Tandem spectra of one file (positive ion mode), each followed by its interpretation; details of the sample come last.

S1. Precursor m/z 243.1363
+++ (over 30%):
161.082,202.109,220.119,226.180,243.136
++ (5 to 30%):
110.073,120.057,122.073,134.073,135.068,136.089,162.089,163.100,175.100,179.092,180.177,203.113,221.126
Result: Ion formula probably C12H15N6+. Another ion of the same compound would help confirm this. It comes off at 400 s.
Peak assignments: 161.082 C8H9N4+ | 162.089 C8H10N4+• | 202.109 C10H12N5+ | 243.136 precursor

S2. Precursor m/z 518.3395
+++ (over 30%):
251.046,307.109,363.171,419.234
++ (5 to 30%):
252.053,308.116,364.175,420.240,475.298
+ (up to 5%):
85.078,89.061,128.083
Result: Ion formula probably C30H49NO4P+. It comes off at 397 s.
Peak assignments: 251.046 C12H12O4P+ | 307.109 C16H20O4P+ | 363.171 C20H28O4P+ | 419.234 C24H36O4P+ | 475.298 C28H44O4P+

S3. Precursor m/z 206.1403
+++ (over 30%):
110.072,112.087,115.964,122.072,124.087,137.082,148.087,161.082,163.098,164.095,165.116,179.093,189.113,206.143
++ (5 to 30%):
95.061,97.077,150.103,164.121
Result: Mass differences fit NH3 to 189.113, C2H7N to 161.082. By mass alone: 163.098 C8H11N4+, 161.082 C8H9N4+, 150.103 C8H12N3+, 148.087 C8H10N3+, 137.082 C6H9N4+, 124.087 C6H10N3+, 122.072 C6H8N3+, 112.087 C5H10N3+, 110.072 C5H8N3+, 95.061 C5H7N2+. It comes off at 400 s.

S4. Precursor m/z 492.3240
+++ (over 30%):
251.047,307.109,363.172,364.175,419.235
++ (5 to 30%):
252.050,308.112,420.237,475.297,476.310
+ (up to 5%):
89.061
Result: [M+NH4]+ of C28H43O4P; best candidate, uncertain: bis(2,4-ditert-butylphenyl) hydrogen phosphate, CC(C)(C)c1ccc(OP(=O)(O)Oc2ccc(C(C)(C)C)cc2C(C)(C)C)c(C(C)(C)C)c1. Class: Organic phosphoric acids and derivatives. It comes off at 397 s.
Peak assignments: 251.047 C12H12O4P+ | 307.109 C16H20O4P+ | 363.172 C20H28O4P+ | 419.235 C24H36O4P+ | 475.297 C28H44O4P+
Ranked candidates for C28H43O4P [M+NH4]+: bis(2,4-ditert-butylphenyl) hydrogen phosphate, CC(C)(C)c1ccc(OP(=O)(O)Oc2ccc(C(C)(C)C)cc2C(C)(C)C)c(C(C)(C)C)c1 (63%) | bis(2,6-ditert-butylphenyl) hydrogen phosphate, CC(C)(C)c1cccc(C(C)(C)C)c1OP(=O)(O)Oc1c(C(C)(C)C)cccc1C(C)(C)C (4%) | bis(3,5-ditert-butylphenyl) hydrogen phosphate, CC(C)(C)c1cc(OP(=O)(O)Oc2cc(C(C)(C)C)cc(C(C)(C)C)c2)cc(C(C)(C)C)c1 (3%) | not listed (30%)

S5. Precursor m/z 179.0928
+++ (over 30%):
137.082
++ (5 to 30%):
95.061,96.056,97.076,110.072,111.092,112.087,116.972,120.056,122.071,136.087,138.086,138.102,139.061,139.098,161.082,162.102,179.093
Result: Ion C8H11N4O+, likely [M+H]+ of C8H10N4O; structure open. It comes off at 398 s.
Peak assignments: 95.061 C5H7N2+ | 96.056 C4H6N3+ | 97.076 C5H9N2+ | 110.072 C5H8N3+ | 111.092 C6H11N2+ | 112.087 C5H10N3+ | 120.056 C6H6N3+ | 122.071 C6H8N3+ | 136.087 C7H10N3+ | 137.082 C6H9N4+ | 139.061 C5H7N4O+ | 161.082 C8H9N4+ | 179.093 precursor

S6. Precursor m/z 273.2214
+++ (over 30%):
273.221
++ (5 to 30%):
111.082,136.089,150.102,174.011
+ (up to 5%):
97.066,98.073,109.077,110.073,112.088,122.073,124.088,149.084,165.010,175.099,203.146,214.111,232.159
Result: Ion formula probably C19H29O+. This scan alone may not settle the call. It comes off at 398 s.

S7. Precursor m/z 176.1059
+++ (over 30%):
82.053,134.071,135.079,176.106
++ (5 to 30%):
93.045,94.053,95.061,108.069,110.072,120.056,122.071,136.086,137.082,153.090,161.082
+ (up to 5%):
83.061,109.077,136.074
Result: By mass alone: 161.082 C8H9N4+, 137.082 C6H9N4+, 134.071 C7H8N3+, 122.071 C6H8N3+, 120.056 C6H6N3+, 110.072 C5H8N3+. It comes off at 399 s.

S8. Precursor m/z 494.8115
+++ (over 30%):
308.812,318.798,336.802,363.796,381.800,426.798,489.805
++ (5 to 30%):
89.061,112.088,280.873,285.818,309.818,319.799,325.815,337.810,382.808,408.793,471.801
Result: Likely inorganic or metal-containing ion. It comes off at 400 s.

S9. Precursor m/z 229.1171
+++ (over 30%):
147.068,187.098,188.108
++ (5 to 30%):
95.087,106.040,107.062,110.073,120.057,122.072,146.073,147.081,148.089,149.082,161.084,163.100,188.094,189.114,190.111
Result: By mass alone: 149.082 C7H9N4+, 122.072 C6H8N3+, 106.040 C5H4N3+. It comes off at 403 s.

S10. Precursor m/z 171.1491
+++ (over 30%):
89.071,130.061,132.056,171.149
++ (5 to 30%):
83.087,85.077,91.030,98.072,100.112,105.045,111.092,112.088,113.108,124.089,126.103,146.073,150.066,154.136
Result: Ion formula probably C9H19N2O+. This scan alone may not settle the call. It comes off at 402 s.

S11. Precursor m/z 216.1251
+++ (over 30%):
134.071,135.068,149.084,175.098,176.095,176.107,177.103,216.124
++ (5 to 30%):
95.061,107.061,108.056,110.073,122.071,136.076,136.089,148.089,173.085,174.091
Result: Ion formula probably C11H14N5+. The call may need more than this one scan. It comes off at 402 s.

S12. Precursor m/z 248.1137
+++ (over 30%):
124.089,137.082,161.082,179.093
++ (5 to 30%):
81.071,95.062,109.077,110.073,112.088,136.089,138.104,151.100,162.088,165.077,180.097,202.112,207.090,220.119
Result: Mass differences fit CO to 220.119. Tentative formulas, best first: C11H14N5O2+ (score 0.56, explains 71%). If right, neutral C11H13N5O2, [M+H]+. Assuming C11H14N5O2+: main product ions: 220.119 C10H14N5O+, 179.093 C8H11N4O+, 165.077 C7H9N4O+, 161.082 C8H9N4+, 137.082 C6H9N4+, 109.077 C6H9N2+. It comes off at 398 s.

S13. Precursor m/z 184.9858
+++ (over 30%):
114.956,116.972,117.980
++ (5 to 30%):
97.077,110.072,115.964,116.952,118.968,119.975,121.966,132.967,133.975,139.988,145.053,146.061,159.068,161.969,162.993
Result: Likely inorganic or metal-containing ion. It comes off at 402 s.

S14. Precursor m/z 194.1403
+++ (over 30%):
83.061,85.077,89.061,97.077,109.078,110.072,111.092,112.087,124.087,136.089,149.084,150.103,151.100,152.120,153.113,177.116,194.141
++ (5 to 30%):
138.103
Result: The ion is C9H16N5+. This scan alone may not settle the call. It comes off at 395 s.

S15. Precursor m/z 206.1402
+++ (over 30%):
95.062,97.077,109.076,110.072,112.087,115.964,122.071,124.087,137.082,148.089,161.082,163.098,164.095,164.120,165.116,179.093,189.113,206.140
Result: Ion formula probably C10H16N5+. It comes off at 394 s.

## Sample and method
Organism or sample type: Homo sapiens
Acquired on: Q Exactive
Preparation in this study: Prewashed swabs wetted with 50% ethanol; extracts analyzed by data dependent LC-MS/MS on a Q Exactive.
Material: skin and surface swab
Extract: 50% ethanol swab
Study: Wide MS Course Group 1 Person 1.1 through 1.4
